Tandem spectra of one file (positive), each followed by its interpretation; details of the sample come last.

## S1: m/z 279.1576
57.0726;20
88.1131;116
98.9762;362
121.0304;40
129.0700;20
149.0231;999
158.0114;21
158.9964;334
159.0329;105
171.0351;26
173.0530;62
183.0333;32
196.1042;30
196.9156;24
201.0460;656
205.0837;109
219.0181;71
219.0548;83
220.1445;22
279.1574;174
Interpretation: Likely calcium adduct ion: CaC10H27N2O4+. RT = 3.3 min

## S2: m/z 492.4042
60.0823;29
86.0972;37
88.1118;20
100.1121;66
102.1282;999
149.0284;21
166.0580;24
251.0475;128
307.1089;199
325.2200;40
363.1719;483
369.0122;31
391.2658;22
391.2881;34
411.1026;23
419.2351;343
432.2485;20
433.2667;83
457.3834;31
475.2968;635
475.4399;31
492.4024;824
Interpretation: By mass alone: 102.1282 C6H16N+, 100.1121 C6H14N+. No formula scored well. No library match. RT = 3.4 min

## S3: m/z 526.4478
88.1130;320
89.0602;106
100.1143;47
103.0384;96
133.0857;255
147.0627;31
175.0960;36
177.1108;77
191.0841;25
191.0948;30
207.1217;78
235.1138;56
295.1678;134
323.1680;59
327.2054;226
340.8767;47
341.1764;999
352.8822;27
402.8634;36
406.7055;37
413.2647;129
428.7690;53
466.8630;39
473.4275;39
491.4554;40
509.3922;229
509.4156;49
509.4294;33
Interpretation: By mass alone: 103.0384 C4H7O3+, 89.0602 C4H9O2+, 88.1130 C5H14N+. No formula scored well. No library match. RT = 4.0 min

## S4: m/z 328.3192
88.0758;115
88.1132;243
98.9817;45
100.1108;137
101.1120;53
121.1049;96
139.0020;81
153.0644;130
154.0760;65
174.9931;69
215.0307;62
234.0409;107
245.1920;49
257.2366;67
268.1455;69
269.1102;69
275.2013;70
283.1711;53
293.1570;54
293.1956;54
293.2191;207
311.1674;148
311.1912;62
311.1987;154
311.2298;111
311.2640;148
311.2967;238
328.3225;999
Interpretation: The ion is C20H42NO2+. A better scan would help confirm this. RT = 3.3 min

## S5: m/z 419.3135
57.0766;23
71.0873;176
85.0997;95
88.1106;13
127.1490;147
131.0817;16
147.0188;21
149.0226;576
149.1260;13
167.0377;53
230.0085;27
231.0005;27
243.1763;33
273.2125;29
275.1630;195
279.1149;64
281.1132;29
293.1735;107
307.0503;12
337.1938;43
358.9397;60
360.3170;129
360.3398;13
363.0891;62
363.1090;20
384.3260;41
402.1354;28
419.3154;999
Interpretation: Likely formula C26H42O4 ([M+H]+, ion C26H43O4+). A better scan would help confirm this. RT = 4.5 min.
Assigned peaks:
  127.1490: C9H19+
  149.0226: C8H5O3+
  275.1630: C17H23O3+ (C9H20O lost)
  293.1735: C17H25O4+ (C9H18 lost)
  419.3154: C26H43O4+ precursor
Possible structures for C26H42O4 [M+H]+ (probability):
  Diisononyl phthalate, CC(C)CCCCCCOC(=O)c1ccccc1C(=O)OCCCCCCC(C)C, p=0.14
  Bis(3,5,5-trimethylhexyl) phthalate, CC(CCOC(=O)c1ccccc1C(=O)OCCC(C)CC(C)(C)C)CC(C)(C)C, p=0.08
  bis(4,5-dimethylheptyl) benzene-1,2-dicarboxylate, CCC(C)C(C)CCCOC(=O)c1ccccc1C(=O)OCCCC(C)C(C)CC, p=0.04
  something else, p=0.74

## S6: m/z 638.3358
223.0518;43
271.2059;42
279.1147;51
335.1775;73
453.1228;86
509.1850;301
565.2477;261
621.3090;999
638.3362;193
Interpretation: Best ion formula, uncertain: C33H54NO7P2+. RT = 4.8 min.
Assigned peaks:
  223.0518: C11H12O3P+
  271.2059: C19H27O+
  279.1147: C15H20O3P+
  453.1228: C21H27O7P2+ (C12H27N lost)
  509.1850: C25H35O7P2+ (C8H19N lost)
  565.2477: C29H43O7P2+ (C4H11N lost)
  621.3090: C33H51O7P2+ (NH3 lost)
  638.3362: C33H54NO7P2+ precursor
Possible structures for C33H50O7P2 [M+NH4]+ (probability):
  CC(C)(C)c1ccc(OP2OCC3(CO2)COP(=O)(Oc2ccc(C(C)(C)C)cc2C(C)(C)C)OC3)c(C(C)(C)C)c1, p=0.38
  something else, p=0.62

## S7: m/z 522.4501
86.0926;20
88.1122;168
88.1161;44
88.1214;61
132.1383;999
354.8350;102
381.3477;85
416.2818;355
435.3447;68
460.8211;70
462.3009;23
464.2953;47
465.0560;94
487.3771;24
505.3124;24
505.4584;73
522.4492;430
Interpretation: By mass alone: 132.1383 C7H18NO+, 88.1122 C5H14N+. No formula scored well. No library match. RT = 4.5 min

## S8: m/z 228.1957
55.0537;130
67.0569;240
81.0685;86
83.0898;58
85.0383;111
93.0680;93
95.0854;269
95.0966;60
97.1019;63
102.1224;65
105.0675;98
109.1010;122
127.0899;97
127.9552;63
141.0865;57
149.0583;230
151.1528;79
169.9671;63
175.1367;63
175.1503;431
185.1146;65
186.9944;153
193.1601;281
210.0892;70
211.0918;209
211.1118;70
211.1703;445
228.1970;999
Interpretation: The ion is C13H26NO2+. RT = 3.2 min

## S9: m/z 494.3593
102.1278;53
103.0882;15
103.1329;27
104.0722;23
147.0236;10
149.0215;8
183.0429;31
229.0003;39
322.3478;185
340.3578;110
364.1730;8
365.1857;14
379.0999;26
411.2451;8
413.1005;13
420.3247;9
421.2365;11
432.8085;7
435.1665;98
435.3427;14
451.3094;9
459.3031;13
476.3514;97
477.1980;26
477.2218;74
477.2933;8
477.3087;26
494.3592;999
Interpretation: Tentatively the lipid LPE O-20:1 (C25H52NO6P, [M+H]+). RT = 3.9 min.
Assigned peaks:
  102.1278: C6H16N+
  322.3478: C22H44N+ (C3H9O6P lost)
  340.3578: C22H46NO+ (C3H7O5P lost)
  420.3247: C22H47NO4P+ (C3H6O2 lost)
  476.3514: C25H51NO5P+ (H2O lost)
  494.3592: C25H53NO6P+ precursor

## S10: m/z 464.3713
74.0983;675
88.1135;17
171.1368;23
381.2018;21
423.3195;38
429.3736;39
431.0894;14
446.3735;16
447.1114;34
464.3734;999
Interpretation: Best ion formula, uncertain: C28H50NO4+. A better scan would help confirm this. RT = 3.8 min

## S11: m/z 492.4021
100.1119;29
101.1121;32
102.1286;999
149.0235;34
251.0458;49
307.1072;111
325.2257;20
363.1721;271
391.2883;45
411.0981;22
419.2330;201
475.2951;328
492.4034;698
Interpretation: Best ion formula, uncertain: C30H54NO4+. A better scan would help confirm this. RT = 4.0 min

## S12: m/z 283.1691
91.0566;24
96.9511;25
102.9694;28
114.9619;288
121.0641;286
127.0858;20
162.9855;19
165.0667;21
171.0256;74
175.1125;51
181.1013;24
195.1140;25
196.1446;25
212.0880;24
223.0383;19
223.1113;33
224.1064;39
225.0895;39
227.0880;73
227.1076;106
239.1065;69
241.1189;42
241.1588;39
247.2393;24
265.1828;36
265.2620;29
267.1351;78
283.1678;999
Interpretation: Best ion formula, uncertain: C19H23O2+. A better scan would help confirm this. RT = 3.3 min

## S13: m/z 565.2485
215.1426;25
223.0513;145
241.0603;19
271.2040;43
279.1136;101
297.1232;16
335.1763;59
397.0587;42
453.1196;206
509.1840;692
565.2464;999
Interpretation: Best ion formula, uncertain: C29H43O7P2+. RT = 4.7 min.
Assigned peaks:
  223.0513: C11H12O3P+
  271.2040: C19H27O+
  397.0587: C17H19O7P2+ (C12H24 lost)
  509.1840: C25H35O7P2+ (C4H8 lost)
  565.2464: C29H43O7P2+ precursor

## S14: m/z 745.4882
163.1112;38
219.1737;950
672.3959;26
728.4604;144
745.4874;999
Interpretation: Tentatively CC(C)(C)c1cc(Cn2c(=O)n(Cc3cc(C(C)(C)C)c(O)c(C(C)(C)C)c3)c(=O)n(Cc3cc(C(C)(C)C)c(O)c(C(C)(C)C)c3)c2=O)ccc1O (C44H61N3O6, [M+NH4]+). RT = 4.2 min.
Assigned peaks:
  219.1737: C15H23O+
  728.4604: C44H62N3O6+ (NH3 lost)
  745.4874: C44H65N4O6+ precursor
Possible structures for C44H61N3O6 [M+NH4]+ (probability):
  CC(C)(C)c1cc(Cn2c(=O)n(Cc3cc(C(C)(C)C)c(O)c(C(C)(C)C)c3)c(=O)n(Cc3cc(C(C)(C)C)c(O)c(C(C)(C)C)c3)c2=O)ccc1O, p=0.67
  something else, p=0.33

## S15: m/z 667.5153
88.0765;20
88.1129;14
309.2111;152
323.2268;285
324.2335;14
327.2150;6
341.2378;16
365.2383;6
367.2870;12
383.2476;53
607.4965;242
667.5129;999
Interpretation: Precursor loses C2H4O2 to 607.4965. By mass alone: 88.0765 C4H10NO+. No formula scored well. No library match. RT = 3.2 min

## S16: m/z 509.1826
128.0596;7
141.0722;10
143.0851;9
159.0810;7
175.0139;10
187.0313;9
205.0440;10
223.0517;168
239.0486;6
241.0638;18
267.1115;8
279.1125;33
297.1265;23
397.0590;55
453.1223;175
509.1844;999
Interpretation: Likely metal adduct ion. RT = 4.7 min

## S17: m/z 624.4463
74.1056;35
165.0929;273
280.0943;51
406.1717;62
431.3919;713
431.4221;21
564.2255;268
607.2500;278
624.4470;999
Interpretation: The ion is C35H62NO8+. A better scan would help confirm this. RT = 3.2 min

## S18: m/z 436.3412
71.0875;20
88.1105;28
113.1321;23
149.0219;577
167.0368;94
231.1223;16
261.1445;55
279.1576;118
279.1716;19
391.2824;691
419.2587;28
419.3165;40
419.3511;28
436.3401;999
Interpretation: [M+NH4]+ of C26H42O4; a weak lead is Diisononyl phthalate, CC(C)CCCCCCOC(=O)c1ccccc1C(=O)OCCCCCCC(C)C or something close to it. A better scan would help confirm this. RT = 3.4 min.
Assigned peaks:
  279.1576: C16H23O4+ (C10H23N lost)
  391.2824: C24H39O4+ (C2H7N lost)
  419.3165: C26H43O4+ (NH3 lost)
  436.3401: C26H46NO4+ precursor
Possible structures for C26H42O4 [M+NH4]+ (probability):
  Diisononyl phthalate, CC(C)CCCCCCOC(=O)c1ccccc1C(=O)OCCCCCCC(C)C, p=0.64
  Bis(3,5,5-trimethylhexyl) phthalate, CC(CCOC(=O)c1ccccc1C(=O)OCCC(C)CC(C)(C)C)CC(C)(C)C, p=0.05
  Dinonyl phthalate, CCCCCCCCCOC(=O)c1ccccc1C(=O)OCCCCCCCCC, p=0.03
  something else, p=0.28

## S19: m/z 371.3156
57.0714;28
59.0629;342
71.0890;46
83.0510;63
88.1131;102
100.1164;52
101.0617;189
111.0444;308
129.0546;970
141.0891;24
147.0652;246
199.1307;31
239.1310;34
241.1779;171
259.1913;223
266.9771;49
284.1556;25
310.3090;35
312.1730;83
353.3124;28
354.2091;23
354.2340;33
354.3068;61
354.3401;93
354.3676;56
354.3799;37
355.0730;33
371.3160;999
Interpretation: Best ion formula, uncertain: C22H43O4+. A better scan would help confirm this. RT = 4.2 min.
Assigned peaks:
  111.0444: C6H7O2+
  129.0546: C6H9O3+
  147.0652: C6H11O4+
  259.1913: C14H27O4+ (C8H16 lost)
  371.3160: C22H43O4+ precursor

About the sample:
Organism: Homo sapiens
Run details: method: positive mode; clinical group: Sudden Infant Death Syndrome; material: postmortem serum
Dataset: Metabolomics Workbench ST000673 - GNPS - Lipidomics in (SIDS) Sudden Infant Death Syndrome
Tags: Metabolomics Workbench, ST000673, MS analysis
